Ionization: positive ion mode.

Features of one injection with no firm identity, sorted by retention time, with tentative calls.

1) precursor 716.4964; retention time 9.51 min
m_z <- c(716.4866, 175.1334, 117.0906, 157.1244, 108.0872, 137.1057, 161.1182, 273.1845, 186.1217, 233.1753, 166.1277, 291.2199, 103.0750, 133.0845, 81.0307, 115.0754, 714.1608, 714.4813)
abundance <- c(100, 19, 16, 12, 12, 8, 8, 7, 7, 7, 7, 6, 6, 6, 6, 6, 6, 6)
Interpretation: Fragments with one fitting formula: 117.0906 C6H13O2+, 115.0754 C6H11O2+, 103.0750 C5H11O2+.

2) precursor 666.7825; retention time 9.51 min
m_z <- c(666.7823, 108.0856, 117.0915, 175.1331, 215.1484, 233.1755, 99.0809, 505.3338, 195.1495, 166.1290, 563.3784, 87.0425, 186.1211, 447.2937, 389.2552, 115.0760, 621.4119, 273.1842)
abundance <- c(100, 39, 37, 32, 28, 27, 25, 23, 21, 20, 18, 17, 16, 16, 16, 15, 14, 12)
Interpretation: Fragments with one fitting formula: 117.0915 C6H13O2+, 99.0809 C6H11O+.

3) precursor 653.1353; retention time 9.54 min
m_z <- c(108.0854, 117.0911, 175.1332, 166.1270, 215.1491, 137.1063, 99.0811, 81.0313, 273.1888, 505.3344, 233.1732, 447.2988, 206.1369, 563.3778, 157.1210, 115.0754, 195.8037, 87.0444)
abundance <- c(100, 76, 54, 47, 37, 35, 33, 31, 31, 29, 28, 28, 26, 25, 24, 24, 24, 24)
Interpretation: Fragments with one fitting formula: 137.1063 C8H13N2+, 117.0911 C6H13O2+, 115.0754 C6H11O2+, 87.0444 C4H7O2+.

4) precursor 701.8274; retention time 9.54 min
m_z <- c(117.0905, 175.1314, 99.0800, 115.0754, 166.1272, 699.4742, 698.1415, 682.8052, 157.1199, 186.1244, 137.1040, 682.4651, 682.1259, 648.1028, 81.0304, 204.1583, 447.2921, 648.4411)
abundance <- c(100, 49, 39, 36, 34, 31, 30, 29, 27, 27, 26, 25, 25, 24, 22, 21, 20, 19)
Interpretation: Fragments with one fitting formula: 115.0754 C6H11O2+.

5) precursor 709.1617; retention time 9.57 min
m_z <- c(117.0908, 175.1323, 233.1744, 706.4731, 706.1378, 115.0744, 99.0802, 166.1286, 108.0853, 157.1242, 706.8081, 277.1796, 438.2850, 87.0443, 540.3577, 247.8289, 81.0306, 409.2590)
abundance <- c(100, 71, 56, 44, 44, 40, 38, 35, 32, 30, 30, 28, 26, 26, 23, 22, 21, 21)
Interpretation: Fragments with one fitting formula: 117.0908 C6H13O2+, 99.0802 C6H11O+, 87.0443 C4H7O2+.

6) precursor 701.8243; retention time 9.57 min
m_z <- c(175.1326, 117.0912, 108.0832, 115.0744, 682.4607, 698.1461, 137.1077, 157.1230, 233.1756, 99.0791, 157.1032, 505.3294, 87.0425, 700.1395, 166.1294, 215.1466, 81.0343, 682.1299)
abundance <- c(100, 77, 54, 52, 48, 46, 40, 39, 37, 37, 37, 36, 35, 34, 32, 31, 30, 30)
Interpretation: Fragments with one fitting formula: 137.1077 C8H13N2+, 117.0912 C6H13O2+.

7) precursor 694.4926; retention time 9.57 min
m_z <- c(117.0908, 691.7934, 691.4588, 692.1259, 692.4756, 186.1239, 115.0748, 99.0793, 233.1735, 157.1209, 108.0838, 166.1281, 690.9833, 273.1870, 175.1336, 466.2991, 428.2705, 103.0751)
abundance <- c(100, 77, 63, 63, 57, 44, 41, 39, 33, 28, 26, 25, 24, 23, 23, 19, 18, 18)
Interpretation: Fragments with one fitting formula: 117.0908 C6H13O2+, 103.0751 C5H11O2+.

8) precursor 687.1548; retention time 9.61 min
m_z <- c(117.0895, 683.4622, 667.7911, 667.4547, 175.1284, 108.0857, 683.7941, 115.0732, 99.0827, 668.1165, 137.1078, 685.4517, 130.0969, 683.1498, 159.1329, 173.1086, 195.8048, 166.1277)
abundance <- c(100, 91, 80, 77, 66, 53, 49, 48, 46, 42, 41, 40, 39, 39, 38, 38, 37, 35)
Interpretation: Fragments with one fitting formula: 137.1078 C8H13N2+, 130.0969 C5H12N3O+.

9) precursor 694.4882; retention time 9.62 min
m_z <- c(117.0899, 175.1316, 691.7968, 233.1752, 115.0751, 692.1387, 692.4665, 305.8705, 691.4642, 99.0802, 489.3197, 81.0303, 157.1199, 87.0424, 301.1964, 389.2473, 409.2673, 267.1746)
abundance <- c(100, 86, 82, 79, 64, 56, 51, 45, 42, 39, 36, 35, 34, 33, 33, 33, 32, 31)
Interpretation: Fragments with one fitting formula: 115.0751 C6H11O2+, 99.0802 C6H11O+.

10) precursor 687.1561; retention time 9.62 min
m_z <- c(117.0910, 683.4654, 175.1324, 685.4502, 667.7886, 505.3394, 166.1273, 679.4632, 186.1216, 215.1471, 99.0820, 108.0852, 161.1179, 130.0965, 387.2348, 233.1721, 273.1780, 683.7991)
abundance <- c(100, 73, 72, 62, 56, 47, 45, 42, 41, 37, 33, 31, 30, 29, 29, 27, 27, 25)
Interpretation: Fragments with one fitting formula: 130.0965 C5H12N3O+, 117.0910 C6H13O2+.

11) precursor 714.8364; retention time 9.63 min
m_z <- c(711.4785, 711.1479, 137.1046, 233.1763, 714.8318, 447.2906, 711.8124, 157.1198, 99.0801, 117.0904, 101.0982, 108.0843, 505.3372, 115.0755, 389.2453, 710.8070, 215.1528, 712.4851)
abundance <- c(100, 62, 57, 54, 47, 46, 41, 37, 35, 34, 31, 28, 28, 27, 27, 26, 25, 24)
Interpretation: Fragments with one fitting formula: 115.0755 C6H11O2+, 99.0801 C6H11O+.

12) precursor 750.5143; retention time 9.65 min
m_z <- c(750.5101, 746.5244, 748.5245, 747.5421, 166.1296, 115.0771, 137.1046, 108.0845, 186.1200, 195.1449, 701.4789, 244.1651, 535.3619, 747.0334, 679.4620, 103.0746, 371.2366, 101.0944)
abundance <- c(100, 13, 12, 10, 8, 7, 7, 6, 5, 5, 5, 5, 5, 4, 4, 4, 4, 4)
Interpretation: Unassigned.

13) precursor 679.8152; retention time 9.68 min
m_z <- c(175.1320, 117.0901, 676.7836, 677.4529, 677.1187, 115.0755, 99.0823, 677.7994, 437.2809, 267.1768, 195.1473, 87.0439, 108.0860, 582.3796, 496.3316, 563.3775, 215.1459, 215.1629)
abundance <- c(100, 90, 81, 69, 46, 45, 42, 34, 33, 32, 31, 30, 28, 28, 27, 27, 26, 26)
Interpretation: Fragments with one fitting formula: 115.0755 C6H11O2+, 87.0439 C4H7O2+.

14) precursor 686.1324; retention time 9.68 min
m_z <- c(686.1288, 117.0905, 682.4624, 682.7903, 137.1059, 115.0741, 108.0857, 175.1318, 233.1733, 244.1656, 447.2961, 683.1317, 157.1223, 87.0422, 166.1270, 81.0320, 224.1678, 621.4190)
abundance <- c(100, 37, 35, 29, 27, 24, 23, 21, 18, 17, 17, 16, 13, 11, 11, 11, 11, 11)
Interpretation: Fragments with one fitting formula: 157.1223 C9H17O2+.

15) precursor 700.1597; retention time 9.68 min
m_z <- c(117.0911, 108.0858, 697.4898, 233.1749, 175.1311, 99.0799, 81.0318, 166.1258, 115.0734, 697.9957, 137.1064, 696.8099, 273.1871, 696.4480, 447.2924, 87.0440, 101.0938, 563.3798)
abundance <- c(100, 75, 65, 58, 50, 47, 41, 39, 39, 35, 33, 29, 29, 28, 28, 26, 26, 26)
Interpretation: Fragments with one fitting formula: 137.1064 C8H13N2+, 117.0911 C6H13O2+, 87.0440 C4H7O2+.

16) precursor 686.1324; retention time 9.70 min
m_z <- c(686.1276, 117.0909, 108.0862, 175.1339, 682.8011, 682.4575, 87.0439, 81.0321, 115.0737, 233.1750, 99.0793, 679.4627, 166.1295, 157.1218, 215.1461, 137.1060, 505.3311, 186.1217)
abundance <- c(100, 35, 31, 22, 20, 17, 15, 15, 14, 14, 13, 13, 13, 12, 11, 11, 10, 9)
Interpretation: Fragments with one fitting formula: 157.1218 C9H17O2+, 117.0909 C6H13O2+, 87.0439 C4H7O2+.

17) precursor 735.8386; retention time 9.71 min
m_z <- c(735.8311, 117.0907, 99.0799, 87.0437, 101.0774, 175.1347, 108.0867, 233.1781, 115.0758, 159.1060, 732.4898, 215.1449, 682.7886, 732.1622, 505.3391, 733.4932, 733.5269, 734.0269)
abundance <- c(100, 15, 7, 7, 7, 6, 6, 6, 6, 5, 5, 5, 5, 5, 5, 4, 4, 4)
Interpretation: Fragments with one fitting formula: 117.0907 C6H13O2+, 115.0758 C6H11O2+, 87.0437 C4H7O2+.

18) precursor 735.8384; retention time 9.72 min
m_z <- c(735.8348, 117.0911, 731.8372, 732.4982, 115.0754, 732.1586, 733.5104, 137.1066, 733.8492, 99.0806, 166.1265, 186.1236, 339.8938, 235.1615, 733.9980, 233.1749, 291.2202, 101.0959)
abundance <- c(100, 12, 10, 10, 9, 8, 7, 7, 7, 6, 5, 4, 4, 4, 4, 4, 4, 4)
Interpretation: Fragments with one fitting formula: 137.1066 C8H13N2+, 117.0911 C6H13O2+, 115.0754 C6H11O2+, 101.0959 C6H13O+, 99.0806 C6H11O+.

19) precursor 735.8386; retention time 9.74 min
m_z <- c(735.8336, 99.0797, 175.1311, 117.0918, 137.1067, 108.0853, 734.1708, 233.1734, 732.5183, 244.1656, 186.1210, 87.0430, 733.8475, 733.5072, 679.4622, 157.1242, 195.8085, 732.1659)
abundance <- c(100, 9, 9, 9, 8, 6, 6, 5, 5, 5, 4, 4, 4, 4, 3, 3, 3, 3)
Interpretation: Fragments with one fitting formula: 137.1067 C8H13N2+.

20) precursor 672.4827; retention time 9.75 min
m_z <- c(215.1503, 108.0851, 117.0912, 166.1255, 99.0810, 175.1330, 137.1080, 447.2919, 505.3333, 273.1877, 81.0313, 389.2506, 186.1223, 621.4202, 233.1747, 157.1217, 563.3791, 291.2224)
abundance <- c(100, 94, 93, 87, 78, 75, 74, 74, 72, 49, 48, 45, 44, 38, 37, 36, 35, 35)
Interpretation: Fragments with one fitting formula: 117.0912 C6H13O2+, 99.0810 C6H11O+.

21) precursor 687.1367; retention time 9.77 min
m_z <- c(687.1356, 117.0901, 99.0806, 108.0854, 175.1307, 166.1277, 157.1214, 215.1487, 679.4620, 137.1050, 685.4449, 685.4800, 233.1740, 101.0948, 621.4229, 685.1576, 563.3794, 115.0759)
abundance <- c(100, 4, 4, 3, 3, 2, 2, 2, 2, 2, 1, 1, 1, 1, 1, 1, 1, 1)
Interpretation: Fragments with one fitting formula: 115.0759 C6H11O2+, 99.0806 C6H11O+.

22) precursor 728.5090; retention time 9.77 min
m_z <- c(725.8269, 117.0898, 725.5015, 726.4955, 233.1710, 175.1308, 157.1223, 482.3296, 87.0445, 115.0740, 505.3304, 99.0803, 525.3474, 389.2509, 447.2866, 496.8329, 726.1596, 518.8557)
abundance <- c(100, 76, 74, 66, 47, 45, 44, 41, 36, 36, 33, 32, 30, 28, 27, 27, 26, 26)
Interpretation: Fragments with one fitting formula: 157.1223 C9H17O2+, 99.0803 C6H11O+, 87.0445 C4H7O2+.

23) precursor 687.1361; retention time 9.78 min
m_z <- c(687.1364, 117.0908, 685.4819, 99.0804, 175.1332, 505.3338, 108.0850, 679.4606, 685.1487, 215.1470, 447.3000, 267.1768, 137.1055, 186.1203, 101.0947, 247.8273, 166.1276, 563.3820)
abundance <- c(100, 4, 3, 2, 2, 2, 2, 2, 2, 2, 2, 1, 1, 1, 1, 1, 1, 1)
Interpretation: Fragments with one fitting formula: 117.0908 C6H13O2+, 99.0804 C6H11O+.

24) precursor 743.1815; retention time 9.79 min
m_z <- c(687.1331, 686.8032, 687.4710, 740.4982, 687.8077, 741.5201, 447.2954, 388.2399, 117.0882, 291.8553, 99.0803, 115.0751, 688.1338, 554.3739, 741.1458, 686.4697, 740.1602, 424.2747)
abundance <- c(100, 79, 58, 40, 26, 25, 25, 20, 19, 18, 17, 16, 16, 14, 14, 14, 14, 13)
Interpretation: Fragments with one fitting formula: 115.0751 C6H11O2+, 99.0803 C6H11O+.

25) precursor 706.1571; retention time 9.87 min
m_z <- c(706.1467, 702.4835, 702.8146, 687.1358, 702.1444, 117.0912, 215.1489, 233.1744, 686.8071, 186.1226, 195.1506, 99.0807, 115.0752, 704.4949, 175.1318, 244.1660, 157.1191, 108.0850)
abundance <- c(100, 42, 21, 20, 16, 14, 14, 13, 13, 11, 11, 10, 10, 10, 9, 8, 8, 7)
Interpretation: Fragments with one fitting formula: 117.0912 C6H13O2+, 115.0752 C6H11O2+, 99.0807 C6H11O+.
